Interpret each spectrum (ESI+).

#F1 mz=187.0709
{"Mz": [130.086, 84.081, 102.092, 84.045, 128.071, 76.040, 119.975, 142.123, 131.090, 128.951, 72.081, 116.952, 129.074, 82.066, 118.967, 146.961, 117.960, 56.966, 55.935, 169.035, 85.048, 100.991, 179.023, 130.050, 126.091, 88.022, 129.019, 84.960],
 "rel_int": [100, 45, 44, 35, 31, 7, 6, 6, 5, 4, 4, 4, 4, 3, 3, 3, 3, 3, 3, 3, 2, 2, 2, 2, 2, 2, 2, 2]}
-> Best ion formula, uncertain: C7H11N2O4+. This scan alone may not settle the call. Some main peaks are unassigned, so the spectrum may be mixed. Retention time: 0.3 min.

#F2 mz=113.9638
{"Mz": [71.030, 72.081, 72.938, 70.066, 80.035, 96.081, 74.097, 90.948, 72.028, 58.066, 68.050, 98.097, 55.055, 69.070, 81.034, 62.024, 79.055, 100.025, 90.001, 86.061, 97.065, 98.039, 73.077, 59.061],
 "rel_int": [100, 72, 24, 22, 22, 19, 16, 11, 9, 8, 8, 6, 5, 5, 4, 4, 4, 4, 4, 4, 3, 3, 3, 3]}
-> Not annotated. Retention time: 5.3 min.

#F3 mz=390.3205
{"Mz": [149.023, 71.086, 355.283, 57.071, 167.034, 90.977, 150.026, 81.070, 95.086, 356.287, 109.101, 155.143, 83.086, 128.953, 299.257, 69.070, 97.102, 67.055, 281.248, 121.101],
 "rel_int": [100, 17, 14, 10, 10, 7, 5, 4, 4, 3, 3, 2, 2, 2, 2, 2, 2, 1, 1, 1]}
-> Ion formula C21H44NO5+; adduct and structure open. Retention time: 5.7 min.

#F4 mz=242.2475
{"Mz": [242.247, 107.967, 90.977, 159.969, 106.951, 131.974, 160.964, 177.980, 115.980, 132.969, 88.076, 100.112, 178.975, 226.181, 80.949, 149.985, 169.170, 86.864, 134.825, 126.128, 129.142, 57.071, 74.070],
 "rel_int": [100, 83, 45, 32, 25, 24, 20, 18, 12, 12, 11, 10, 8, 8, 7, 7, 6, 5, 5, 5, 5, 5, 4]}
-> Likely inorganic or metal-containing ion. Retention time: 6.0 min.

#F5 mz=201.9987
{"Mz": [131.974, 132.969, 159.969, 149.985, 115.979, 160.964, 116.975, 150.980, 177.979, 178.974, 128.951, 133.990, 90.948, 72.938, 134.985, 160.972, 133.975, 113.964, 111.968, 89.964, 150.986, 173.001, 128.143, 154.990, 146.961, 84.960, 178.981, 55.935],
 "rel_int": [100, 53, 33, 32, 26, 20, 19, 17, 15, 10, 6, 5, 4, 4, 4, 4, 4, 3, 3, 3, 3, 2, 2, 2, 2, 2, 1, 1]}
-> Likely inorganic or metal-containing ion. Retention time: 8.5 min.

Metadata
Organism: Homo sapiens
Instrument: Q Exactive
Material: blood plasma
Dataset: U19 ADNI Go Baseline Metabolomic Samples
Keywords: plasma
MassIVE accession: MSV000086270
